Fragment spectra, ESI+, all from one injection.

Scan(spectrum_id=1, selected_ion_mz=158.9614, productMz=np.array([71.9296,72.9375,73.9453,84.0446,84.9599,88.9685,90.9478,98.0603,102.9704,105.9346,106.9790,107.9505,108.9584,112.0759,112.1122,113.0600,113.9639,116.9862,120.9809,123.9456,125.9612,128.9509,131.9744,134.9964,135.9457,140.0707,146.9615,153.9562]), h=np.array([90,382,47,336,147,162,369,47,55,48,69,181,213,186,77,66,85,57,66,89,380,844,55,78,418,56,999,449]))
Likely inorganic or metal-containing ion. Confidence 0.80. RT 0.5 min.

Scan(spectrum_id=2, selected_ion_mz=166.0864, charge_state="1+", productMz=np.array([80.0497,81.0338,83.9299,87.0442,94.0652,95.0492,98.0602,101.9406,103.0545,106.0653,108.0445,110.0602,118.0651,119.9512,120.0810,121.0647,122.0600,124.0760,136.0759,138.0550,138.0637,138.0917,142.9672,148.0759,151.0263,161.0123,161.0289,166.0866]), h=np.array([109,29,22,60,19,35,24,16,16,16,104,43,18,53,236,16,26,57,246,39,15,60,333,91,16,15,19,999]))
Ion formula C9H12NO2+; adduct and structure open. Confidence 0.91. RT 0.6 min.
Peak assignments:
- 80.0497 C5H6N+ (loss of C4H6O2)
- 81.0338 C5H5O+ (loss of C4H7NO)
- 87.0442 C4H7O2+ (loss of C5H5N)
- 94.0652 C6H8N+ (loss of C3H4O2)
- 95.0492 C6H7O+ (loss of C3H5NO)
- 98.0602 C5H8NO+ (loss of C4H4O)
- 103.0545 C8H7+ (loss of CH5NO2)
- 106.0653 C7H8N+ (loss of C2H4O2)
- 108.0445 C6H6NO+ (loss of C3H6O)
- 110.0602 C6H8NO+ (loss of C3H4O)
- 118.0651 C8H8N+ (loss of CH4O2)
- 120.0810 C8H10N+ (loss of CH2O2)
- 121.0647 C8H9O+ (loss of CH3NO)
- 122.0600 C7H8NO+ (loss of C2H4O)
- 124.0760 C7H10NO+ (loss of C2H2O)
- 136.0759 C8H10NO+ (loss of CH2O)
- 138.0550 C7H8NO2+ (loss of C2H4)
- 138.0917 C8H12NO+ (loss of CO)
- 148.0759 C9H10NO+ (loss of H2O)
- 166.0866 C9H12NO2+ (precursor)

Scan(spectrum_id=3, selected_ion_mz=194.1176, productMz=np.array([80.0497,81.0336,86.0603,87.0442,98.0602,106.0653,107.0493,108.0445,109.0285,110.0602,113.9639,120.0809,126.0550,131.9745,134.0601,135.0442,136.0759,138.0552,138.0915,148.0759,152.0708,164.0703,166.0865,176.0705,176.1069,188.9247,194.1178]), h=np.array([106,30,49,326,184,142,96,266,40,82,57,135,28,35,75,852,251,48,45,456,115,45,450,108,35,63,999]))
C11H16NO2+; most likely C11H15NO2 as [M+H]+. No structure assigned. Confidence 0.85. RT 0.6 min.
Peak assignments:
- 80.0497 C5H6N+
- 86.0603 C4H8NO+
- 87.0442 C4H7O2+
- 98.0602 C5H8NO+ (loss of C6H8O)
- 106.0653 C7H8N+ (loss of C4H8O2)
- 107.0493 C7H7O+ (loss of C4H9NO)
- 108.0445 C6H6NO+ (loss of C5H10O)
- 109.0285 C6H5O2+ (loss of C5H11N)
- 110.0602 C6H8NO+ (loss of C5H8O)
- 120.0809 C8H10N+ (loss of C3H6O2)
- 134.0601 C8H8NO+ (loss of C3H8O)
- 135.0442 C8H7O2+ (loss of C3H9N)
- 136.0759 C8H10NO+ (loss of C3H6O)
- 138.0552 C7H8NO2+ (loss of C4H8)
- 138.0915 C8H12NO+ (loss of C3H4O)
- 148.0759 C9H10NO+ (loss of C2H6O)
- 152.0708 C8H10NO2+ (loss of C3H6)
- 164.0703 C9H10NO2+ (loss of C2H6)
- 166.0865 C9H12NO2+ (loss of C2H4)
- 176.1069 C11H14NO+ (loss of H2O)
- 194.1178 C11H16NO2+ (precursor)
Chance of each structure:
- isoproterenol, CC(C)NCC(O)c1ccc(O)c(O)c1 as [M+H-H2O]+ (0.05)
- 2-phenyl-2-(propylamino)acetic acid, CCCNC(C(=O)O)c1ccccc1 as [M+H]+ (0.05)
- 2-phenyl-2-(propan-2-ylamino)acetic acid, CC(C)NC(C(=O)O)c1ccccc1 as [M+H]+ (0.03)
- not listed (0.87)

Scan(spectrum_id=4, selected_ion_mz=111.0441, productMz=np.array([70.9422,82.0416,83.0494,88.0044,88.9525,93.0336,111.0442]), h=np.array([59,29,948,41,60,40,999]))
C6H7O2+; most likely C6H6O2 as [M+H]+. No structure assigned. Confidence 0.82. RT 0.6 min.
Peak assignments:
- 83.0494 C5H7O+ (loss of CO)
- 93.0336 C6H5O+ (loss of H2O)
- 111.0442 C6H7O2+ (precursor)
Chance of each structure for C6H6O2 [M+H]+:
- Hydroquinone, Oc1ccc(O)cc1 (0.09)
- Resorcinol, Oc1cccc(O)c1 (0.06)
- Catechol, Oc1ccccc1O (0.06)
- 5-Methylfurfural, Cc1ccc(C=O)o1 (0.04)
- not listed (0.75)

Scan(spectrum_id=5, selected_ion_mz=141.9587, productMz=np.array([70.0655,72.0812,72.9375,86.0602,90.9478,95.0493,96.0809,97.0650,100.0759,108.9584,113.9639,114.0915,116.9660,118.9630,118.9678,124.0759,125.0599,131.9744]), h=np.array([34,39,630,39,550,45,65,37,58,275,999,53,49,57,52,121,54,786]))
Likely inorganic or metal-containing ion. Confidence 0.80. RT 0.7 min.

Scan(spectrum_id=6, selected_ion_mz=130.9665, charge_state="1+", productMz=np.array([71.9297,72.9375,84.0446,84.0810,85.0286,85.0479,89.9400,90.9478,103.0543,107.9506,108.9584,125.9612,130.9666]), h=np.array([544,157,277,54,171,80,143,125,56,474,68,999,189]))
Likely inorganic or metal-containing ion. Confidence 0.80. RT 0.7 min.

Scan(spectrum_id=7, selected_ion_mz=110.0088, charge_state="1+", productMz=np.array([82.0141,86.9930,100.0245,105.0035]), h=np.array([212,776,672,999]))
Reads as magnesium adduct ion (MgC3H4NO2+). Confidence 0.96. RT 0.9 min.

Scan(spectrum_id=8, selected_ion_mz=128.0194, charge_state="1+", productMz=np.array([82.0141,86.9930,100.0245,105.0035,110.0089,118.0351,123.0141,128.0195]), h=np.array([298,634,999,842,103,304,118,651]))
Reads as magnesium adduct ion (MgC3H6NO3+). Confidence 0.73. RT 0.9 min.

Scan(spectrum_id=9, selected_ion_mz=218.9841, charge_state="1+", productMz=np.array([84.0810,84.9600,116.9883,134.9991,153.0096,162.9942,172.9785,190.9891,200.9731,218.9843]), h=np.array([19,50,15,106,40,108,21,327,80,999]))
Reads as calcium adduct ion (CaC8H5NO4+). Confidence 0.67. RT 0.9 min.

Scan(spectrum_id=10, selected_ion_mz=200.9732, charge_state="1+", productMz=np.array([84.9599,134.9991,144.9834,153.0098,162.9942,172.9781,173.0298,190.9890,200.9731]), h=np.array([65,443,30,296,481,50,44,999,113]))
Reads as calcium adduct ion (CaC8H3NO3+). Confidence 0.88. RT 1.0 min.

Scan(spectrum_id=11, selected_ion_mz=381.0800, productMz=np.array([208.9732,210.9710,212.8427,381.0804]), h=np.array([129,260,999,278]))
Likely inorganic or metal-containing ion. Confidence 0.65. RT 1.1 min.

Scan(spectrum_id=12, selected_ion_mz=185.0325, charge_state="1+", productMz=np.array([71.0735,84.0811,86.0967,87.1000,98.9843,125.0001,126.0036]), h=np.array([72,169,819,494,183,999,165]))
Best ion formula, uncertain: C5H10KN2O3+. Another ion of the same compound would help confirm this. RT 1.1 min.

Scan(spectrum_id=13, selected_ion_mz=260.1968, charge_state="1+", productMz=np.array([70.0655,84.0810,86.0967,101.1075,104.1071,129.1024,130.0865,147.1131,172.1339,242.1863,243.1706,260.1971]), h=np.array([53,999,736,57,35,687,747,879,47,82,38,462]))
C12H26N3O3+; most likely C12H25N3O3 as [M+H]+. No structure assigned. Likely class: Carboxylic acids and derivatives. Confidence 1.00. RT 1.1 min.
Peak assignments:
- 70.0655 C4H8N+
- 84.0810 C5H10N+
- 86.0967 C5H12N+
- 101.1075 C5H13N2+
- 129.1024 C6H13N2O+
- 130.0865 C6H12NO2+
- 147.1131 C6H15N2O2+
- 172.1339 C9H18NO2+ (loss of C3H8N2O)
- 242.1863 C12H24N3O2+ (loss of H2O)
- 260.1971 C12H26N3O3+ (precursor)
Chance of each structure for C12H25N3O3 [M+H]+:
- isoleucyl-lysine, CCC(C)C(N)C(=O)NC(CCCCN)C(=O)O (0.20)
- leucyllysine, CC(C)CC(N)C(=O)NC(CCCCN)C(=O)O (0.12)
- not listed (0.68)

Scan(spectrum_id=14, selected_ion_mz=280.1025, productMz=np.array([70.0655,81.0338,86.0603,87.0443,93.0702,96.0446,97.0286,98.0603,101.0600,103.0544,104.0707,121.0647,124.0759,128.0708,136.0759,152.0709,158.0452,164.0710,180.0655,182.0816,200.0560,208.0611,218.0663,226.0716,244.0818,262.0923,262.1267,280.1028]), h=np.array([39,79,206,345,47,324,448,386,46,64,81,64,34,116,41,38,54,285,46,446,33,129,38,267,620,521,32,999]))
C10H18NO8+; most likely C10H17NO8 as [M+H]+. No structure assigned. Confidence 0.80. RT 1.2 min.
Peak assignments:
- 70.0655 C4H8N+
- 81.0338 C5H5O+
- 86.0603 C4H8NO+
- 87.0443 C4H7O2+
- 93.0702 C7H9+
- 96.0446 C5H6NO+
- 97.0286 C5H5O2+
- 98.0603 C5H8NO+
- 101.0600 C5H9O2+
- 103.0544 C8H7+
- 104.0707 C4H10NO2+
- 121.0647 C8H9O+
- 124.0759 C7H10NO+
- 128.0708 C6H10NO2+
- 136.0759 C8H10NO+
- 152.0709 C8H10NO2+
- 158.0452 C6H8NO4+
- 164.0710 C9H10NO2+
- 180.0655 C9H10NO3+
- 182.0816 C9H12NO3+ (loss of CH6O5)
- 200.0560 C8H10NO5+ (loss of C2H8O3)
- 208.0611 C10H10NO4+ (loss of H8O4)
- 218.0663 C8H12NO6+ (loss of C2H6O2)
- 226.0716 C10H12NO5+ (loss of 3 H2O)
- 244.0818 C10H14NO6+ (loss of 2 H2O)
- 262.0923 C10H16NO7+ (loss of H2O)
- 280.1028 C10H18NO8+ (precursor)
Chance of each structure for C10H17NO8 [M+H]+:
- O=C(O)CCCNC(=O)C1OC(O)C(O)C(O)C1O (in silico) (0.12)
- not listed (0.88)

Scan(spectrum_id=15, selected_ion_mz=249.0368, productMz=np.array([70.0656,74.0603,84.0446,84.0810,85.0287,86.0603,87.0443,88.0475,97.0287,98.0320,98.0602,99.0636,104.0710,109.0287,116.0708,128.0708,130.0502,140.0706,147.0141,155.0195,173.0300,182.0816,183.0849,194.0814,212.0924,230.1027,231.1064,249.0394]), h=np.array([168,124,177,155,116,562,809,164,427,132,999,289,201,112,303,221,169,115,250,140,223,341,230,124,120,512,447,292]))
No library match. Tentative formulas, best first: C8H13N2O3S2+ (score 0.08, explains 65%). Fragments with one fitting formula: 130.0502 C5H8NO3+, 116.0708 C5H10NO2+, 109.0287 C6H5O2+, 104.0710 C4H10NO2+, 98.0602 C5H8NO+, 97.0287 C5H5O2+, 87.0443 C4H7O2+, 86.0603 C4H8NO+, 85.0287 C4H5O2+, 84.0446 C4H6NO+, 74.0603 C3H8NO+, 70.0656 C4H8N+. Possible markers: 84.0446 (glutamate or glutamine fragment), 70.0656 (proline immonium). RT 1.2 min.

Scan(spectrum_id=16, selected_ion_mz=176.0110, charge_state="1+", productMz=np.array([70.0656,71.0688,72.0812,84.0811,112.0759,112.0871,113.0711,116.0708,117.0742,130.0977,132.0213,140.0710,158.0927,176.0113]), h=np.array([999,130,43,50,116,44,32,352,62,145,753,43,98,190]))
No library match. No confident formula. Neutral losses: CO2 to 132.0213. RT 1.2 min.

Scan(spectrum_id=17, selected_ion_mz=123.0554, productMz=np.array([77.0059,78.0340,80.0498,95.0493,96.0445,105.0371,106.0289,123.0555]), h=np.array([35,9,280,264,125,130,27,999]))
C6H6N2O, seen as [M+H]+; assigned to Nicotinamide, NC(=O)c1cccnc1. RT 1.2 min.

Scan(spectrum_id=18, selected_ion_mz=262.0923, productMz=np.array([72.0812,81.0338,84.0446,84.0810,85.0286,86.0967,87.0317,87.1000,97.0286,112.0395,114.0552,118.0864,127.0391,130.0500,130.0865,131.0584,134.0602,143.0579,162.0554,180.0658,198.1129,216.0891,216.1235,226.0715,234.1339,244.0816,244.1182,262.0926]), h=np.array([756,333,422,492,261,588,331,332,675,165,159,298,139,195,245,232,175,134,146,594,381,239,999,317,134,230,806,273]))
Ion formula C10H16NO7+; adduct and structure open. Confidence 0.94. RT 1.2 min.
Peak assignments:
- 72.0812 C4H10N+
- 81.0338 C5H5O+
- 84.0446 C4H6NO+
- 84.0810 C5H10N+
- 85.0286 C4H5O2+
- 86.0967 C5H12N+
- 97.0286 C5H5O2+
- 112.0395 C5H6NO2+
- 114.0552 C5H8NO2+
- 118.0864 C5H12NO2+
- 127.0391 C6H7O3+
- 130.0500 C5H8NO3+
- 130.0865 C6H12NO2+
- 134.0602 C8H8NO+
- 162.0554 C9H8NO2+
- 180.0658 C9H10NO3+ (loss of CH6O4)
- 226.0715 C10H12NO5+ (loss of 2 H2O)
- 244.0816 C10H14NO6+ (loss of H2O)
- 262.0926 C10H16NO7+ (precursor)

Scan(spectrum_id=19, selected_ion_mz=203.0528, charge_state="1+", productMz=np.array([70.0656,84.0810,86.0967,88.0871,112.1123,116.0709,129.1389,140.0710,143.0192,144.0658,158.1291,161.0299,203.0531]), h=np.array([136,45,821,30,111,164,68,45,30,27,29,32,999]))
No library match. No confident formula. RT 1.3 min.

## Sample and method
Organism or sample type: Solanum lycopersicum
Acquired on: Q Exactive
Sample metadata: extract: methanol-water (1:1); method: Scherzo column, positive ESI, Q Exactive; material: Endocarp
Data set: Tomato Endophyte Positive Mode
Tags: Tomato, Endophyte
Repository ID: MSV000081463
